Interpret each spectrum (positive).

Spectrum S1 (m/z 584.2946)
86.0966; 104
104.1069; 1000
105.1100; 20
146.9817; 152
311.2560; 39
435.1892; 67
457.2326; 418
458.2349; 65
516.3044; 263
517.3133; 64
Low-mass fragments fit 104.1069 C5H14NO+, 86.0966 C5H12N+. Commonly read as 104.1069 (choline), though other structures fit. RT = 353 s

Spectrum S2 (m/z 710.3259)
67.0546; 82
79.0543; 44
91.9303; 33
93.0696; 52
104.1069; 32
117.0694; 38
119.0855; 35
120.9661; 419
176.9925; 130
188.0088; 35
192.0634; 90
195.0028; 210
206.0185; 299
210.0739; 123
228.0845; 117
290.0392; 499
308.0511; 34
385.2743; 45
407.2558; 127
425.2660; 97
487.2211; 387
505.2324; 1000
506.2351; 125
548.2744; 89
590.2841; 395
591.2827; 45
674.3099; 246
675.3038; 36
[M+Na]+ of C33H54NO12P; a weak lead is CCC=CCC=CCC=CCC=CCC=CCC=CCCC(=O)OC(CO)COP(=O)(O)OCCNCC1(O)OCC(O)C(O)C1O or something close to it. Likely class: Glycerophospholipids. RT = 352 s.
Annotated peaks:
- 67.0546 C5H7+
- 79.0543 C6H7+
- 93.0696 C7H9+
- 176.9925 C3H7NaO5P+
- 192.0634 C8H11NNaO3+
- 195.0028 C3H9NaO6P+
- 206.0185 C4H10NNaO5P+
- 210.0739 C8H13NNaO4+
- 228.0845 C8H15NNaO5+
- 290.0392 C8H14NNaO7P+
- 385.2743 C25H37O3+
- 487.2211 C25H37NaO6P+
- 505.2324 C25H39NaO7P+
- 548.2744 C27H44NNaO7P+
- 590.2841 C29H46NNaO8P+
Possible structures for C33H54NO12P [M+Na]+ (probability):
- CCC=CCC=CCC=CCC=CCC=CCC=CCCC(=O)OCC(O)COP(=O)(O)OCCNCC1(O)OCC(O)C(O)C1O (0.07)
- CCC=CCC=CCC=CCC=CCC=CCC=CCCC(=O)OC(CO)COP(=O)(O)OCCNCC1(O)OCC(O)C(O)C1O (0.06)
- none of these (0.87)

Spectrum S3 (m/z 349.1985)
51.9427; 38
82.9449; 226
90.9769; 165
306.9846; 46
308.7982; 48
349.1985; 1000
Tentative composition C18H30NaO5+. May be an in-source fragment. RT = 350 s

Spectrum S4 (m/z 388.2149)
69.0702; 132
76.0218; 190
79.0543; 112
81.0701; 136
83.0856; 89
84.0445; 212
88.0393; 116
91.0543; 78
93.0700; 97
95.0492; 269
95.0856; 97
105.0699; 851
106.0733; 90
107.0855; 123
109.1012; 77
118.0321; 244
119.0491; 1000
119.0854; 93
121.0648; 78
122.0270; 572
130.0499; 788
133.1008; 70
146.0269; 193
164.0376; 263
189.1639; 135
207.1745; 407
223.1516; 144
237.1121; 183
C19H34NO5S+; most likely C19H33NO5S as [M+H]+. No structure assigned. Likely class: Carboxylic acids and derivatives. A better scan would help confirm this. RT = 349 s.
Annotated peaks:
- 69.0702 C5H9+
- 76.0218 C2H6NS+
- 79.0543 C6H7+
- 81.0701 C6H9+
- 83.0856 C6H11+
- 84.0445 C4H6NO+
- 88.0393 C3H6NO2+
- 91.0543 C7H7+
- 93.0700 C7H9+
- 95.0492 C6H7O+
- 95.0856 C7H11+
- 105.0699 C8H9+
- 107.0855 C8H11+
- 109.1012 C8H13+
- 118.0321 C4H8NOS+
- 119.0491 C8H7O+
- 119.0854 C9H11+
- 121.0648 C8H9O+
- 122.0270 C3H8NO2S+
- 130.0499 C5H8NO3+
- 133.1008 C10H13+
- 146.0269 C5H8NO2S+
- 164.0376 C5H10NO3S+
- 189.1639 C14H21+
- 207.1745 C14H23O+
- 223.1516 C14H23S+
- 237.1121 C13H17O4+
Possible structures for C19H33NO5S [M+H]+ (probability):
- CCCCCCCCCC=CC(CC(=O)O)SCC(NC(C)=O)C(=O)O (in silico) (0.07)
- CCCCCCCCCC1CC(SCC(NC(C)=O)C(=O)O)CC(=O)O1 (in silico) (0.03)
- none of these (0.90)

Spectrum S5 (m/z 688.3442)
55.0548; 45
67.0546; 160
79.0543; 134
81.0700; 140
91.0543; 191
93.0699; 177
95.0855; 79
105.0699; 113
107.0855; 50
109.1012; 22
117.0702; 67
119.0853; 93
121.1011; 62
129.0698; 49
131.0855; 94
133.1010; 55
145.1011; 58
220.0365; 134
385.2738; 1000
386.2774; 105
Tentative composition C33H55NO12P+. RT = 348 s.
Annotated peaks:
- 55.0548 C4H7+
- 67.0546 C5H7+
- 79.0543 C6H7+
- 81.0700 C6H9+
- 91.0543 C7H7+
- 93.0699 C7H9+
- 95.0855 C7H11+
- 105.0699 C8H9+
- 107.0855 C8H11+
- 117.0702 C9H9+
- 119.0853 C9H11+
- 121.1011 C9H13+
- 129.0698 C10H9+
- 131.0855 C10H11+
- 133.1010 C10H13+
- 145.1011 C11H13+
- 220.0365 C7H11NO5P+
- 385.2738 C25H37O3+
Possible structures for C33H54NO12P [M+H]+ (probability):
- CCC=CCC=CCC=CCC=CCC=CCC=CCCC(=O)OC(CO)COP(=O)(O)OCCNCC1(O)OCC(O)C(O)C1O (0.30)
- CCC=CCC=CCC=CCC=CCC=CCC=CCCC(=O)OCC(O)COP(=O)(O)OCCNCC1(O)OCC(O)C(O)C1O (0.20)
- none of these (0.50)

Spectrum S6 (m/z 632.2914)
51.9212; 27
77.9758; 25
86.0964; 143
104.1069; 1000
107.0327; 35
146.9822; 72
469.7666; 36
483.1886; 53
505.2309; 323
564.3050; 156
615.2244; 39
Low-mass fragments fit 104.1069 C5H14NO+, 86.0964 C5H12N+. Commonly read as 104.1069 (choline), though other structures fit. RT = 348 s

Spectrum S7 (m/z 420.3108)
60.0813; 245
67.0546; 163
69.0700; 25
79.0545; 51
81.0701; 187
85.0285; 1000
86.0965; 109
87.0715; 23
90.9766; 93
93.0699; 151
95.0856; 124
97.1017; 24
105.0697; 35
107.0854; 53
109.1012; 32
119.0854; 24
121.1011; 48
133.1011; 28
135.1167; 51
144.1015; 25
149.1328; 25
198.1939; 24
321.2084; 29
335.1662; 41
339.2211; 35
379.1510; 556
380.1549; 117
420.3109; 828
A weak lead: CAR 18:4, C25H41NO4, [M+H]+. RT = 352 s.
Annotated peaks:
- 60.0813 C3H10N+
- 67.0546 C5H7+
- 79.0545 C6H7+
- 81.0701 C6H9+
- 85.0285 C4H5O2+
- 86.0965 C5H12N+
- 93.0699 C7H9+
- 95.0856 C7H11+
- 107.0854 C8H11+
- 121.1011 C9H13+
- 135.1167 C10H15+
- 420.3109 precursor

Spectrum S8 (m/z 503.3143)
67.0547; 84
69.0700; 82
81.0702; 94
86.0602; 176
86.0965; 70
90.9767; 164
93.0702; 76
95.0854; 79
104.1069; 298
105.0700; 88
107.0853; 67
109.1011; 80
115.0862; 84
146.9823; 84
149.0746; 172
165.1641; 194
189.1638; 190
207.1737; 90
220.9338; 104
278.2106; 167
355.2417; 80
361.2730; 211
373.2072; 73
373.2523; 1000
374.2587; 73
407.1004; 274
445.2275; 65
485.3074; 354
Tentative composition C25H47N2O6S+. The call may need more than this one scan. RT = 353 s.
Annotated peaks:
- 67.0547 C5H7+
- 69.0700 C5H9+
- 81.0702 C6H9+
- 86.0602 C4H8NO+
- 86.0965 C5H12N+
- 93.0702 C7H9+
- 95.0854 C7H11+
- 104.1069 C5H14NO+
- 105.0700 C8H9+
- 107.0853 C8H11+
- 109.1011 C8H13+
- 115.0862 C5H11N2O+
- 149.0746 C5H13N2OS+
- 165.1641 C12H21+
- 189.1638 C14H21+
- 207.1737 C14H23O+
- 278.2106 C17H28NO2+
- 355.2417 C19H35N2O2S+
- 361.2730 C23H37O3+
- 373.2523 C19H37N2O3S+
Possible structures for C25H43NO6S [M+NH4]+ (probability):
- CC(CC(=O)NCCS(=O)(=O)O)C1CCC2C3C(O)CC4CC(O)CCC4(C)C3CCC12C (0.33)
- CC(CC(=O)NCCS(=O)(=O)O)C1CCC2C1C(C)CC1C2C(O)CC2CC(O)CCC21C (0.04)
- none of these (0.63)
